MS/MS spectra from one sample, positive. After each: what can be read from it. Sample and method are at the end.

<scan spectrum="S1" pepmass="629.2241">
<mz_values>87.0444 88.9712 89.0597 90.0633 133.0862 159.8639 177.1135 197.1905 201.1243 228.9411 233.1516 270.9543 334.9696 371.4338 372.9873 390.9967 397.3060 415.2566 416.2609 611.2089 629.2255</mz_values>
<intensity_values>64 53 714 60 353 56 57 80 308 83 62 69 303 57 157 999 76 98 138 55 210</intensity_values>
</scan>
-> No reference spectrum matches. No confident formula. By mass alone: 89.0597 C4H9O2+, 87.0444 C4H7O2+. Possible markers: 89.0597 (polyethylene glycol unit). Retention time: 589 s.

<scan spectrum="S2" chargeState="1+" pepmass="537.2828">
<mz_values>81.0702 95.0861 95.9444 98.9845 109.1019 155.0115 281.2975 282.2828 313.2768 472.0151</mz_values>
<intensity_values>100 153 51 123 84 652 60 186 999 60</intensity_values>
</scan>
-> Ion formula probably C25H46O10P+. This ion alone may not settle the call. Retention time: 568 s.

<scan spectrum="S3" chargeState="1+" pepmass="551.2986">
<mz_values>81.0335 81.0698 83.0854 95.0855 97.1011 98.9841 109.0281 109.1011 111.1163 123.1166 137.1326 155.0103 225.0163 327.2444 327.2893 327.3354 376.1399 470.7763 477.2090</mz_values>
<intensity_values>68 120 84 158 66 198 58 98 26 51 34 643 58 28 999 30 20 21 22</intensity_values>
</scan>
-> A weak lead: LPI 17:0, C26H51O12P, [M+H-2H2O]+. Retention time: 590 s.
Peak formulas, by exact mass: 327.2893 C20H39O3+; 225.0163 C6H10O7P+; 155.0103 C3H8O5P+; 123.1166 C9H15+; 109.1011 C8H13+; 109.0281 C6H5O2+; 98.9841 H4O4P+; 97.1011 C7H13+; 95.0855 C7H11+; 83.0854 C6H11+; 81.0698 C6H9+; 81.0335 C5H5O+

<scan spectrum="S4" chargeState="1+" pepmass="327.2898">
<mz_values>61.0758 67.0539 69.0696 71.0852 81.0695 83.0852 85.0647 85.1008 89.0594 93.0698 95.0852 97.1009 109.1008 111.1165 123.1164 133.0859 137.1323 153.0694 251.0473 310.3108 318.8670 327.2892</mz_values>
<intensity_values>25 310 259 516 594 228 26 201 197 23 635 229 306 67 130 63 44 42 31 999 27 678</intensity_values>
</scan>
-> Composition C20H39O3+; not identified further. Retention time: 590 s.
Peak formulas, by exact mass: 327.2892 precursor; 137.1323 C10H17+; 123.1164 C9H15+; 111.1165 C8H15+; 109.1008 C8H13+; 97.1009 C7H13+; 95.0852 C7H11+; 85.1008 C6H13+; 83.0852 C6H11+; 81.0695 C6H9+; 71.0852 C5H11+; 69.0696 C5H9+; 67.0539 C5H7+

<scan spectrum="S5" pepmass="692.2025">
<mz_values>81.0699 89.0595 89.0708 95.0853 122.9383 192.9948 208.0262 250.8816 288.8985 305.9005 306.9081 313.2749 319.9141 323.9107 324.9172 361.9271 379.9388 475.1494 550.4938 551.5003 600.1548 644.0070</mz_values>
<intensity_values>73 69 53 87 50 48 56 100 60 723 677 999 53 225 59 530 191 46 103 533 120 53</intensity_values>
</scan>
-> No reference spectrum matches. No confident formula. By mass alone: 95.0853 C7H11+, 89.0708 C3H9N2O+, 89.0595 C4H9O2+, 81.0699 C6H9+. Retention time: 580 s.

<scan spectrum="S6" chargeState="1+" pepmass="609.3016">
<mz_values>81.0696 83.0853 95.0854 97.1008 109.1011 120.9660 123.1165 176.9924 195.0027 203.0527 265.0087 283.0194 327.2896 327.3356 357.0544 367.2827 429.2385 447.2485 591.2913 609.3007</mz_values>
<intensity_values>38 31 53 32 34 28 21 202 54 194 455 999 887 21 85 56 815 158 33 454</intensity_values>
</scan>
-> Likely formula C26H51O12P ([M+Na]+, ion C26H51NaO12P+). Class: Glycerophospholipids. Retention time: 590 s.
Peak formulas, by exact mass: 609.3007 precursor; 447.2485 C20H41NaO7P+; 429.2385 C20H39NaO6P+; 357.0544 C9H19NaO11P+; 327.2896 C20H39O3+; 283.0194 C6H13NaO9P+; 265.0087 C6H11NaO8P+; 203.0527 C6H12NaO6+; 195.0027 C3H9NaO6P+; 176.9924 C3H7NaO5P+; 95.0854 C7H11+

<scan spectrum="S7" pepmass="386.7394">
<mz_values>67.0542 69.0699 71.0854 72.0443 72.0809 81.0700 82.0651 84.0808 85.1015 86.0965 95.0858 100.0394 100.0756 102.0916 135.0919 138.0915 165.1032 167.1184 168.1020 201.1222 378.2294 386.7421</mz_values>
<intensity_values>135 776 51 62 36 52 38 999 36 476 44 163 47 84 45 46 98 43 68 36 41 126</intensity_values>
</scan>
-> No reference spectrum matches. No confident formula. By mass alone: 102.0916 C5H12NO+, 100.0394 C4H6NO2+, 86.0965 C5H12N+, 84.0808 C5H10N+, 81.0700 C6H9+, 72.0443 C3H6NO+, 71.0854 C5H11+, 69.0699 C5H9+, 67.0542 C5H7+. Possible markers: 86.0965 (leucine or isoleucine immonium), 84.0808 (lysine or pipecolate immonium). Retention time: 561 s.

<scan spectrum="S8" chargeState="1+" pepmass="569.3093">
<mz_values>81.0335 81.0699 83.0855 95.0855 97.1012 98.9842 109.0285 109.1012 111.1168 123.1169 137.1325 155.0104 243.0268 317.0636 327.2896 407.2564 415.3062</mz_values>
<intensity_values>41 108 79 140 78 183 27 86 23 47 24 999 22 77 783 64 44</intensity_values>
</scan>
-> Likely the lipid LPI 17:0 (C26H51O12P, [M+H-H2O]+). Retention time: 590 s.
Peak formulas, by exact mass: 415.3062 C23H43O6+; 407.2564 C20H40O6P+; 327.2896 C20H39O3+; 317.0636 C9H18O10P+; 155.0104 C3H8O5P+; 123.1169 C9H15+; 109.1012 C8H13+; 98.9842 H4O4P+; 97.1012 C7H13+; 95.0855 C7H11+; 83.0855 C6H11+; 81.0699 C6H9+; 81.0335 C5H5O+

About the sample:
Instrument: Orbitrap ID-X
Run type: blank
Method: Orbitrap ID-X LC-MS/MS
Dataset: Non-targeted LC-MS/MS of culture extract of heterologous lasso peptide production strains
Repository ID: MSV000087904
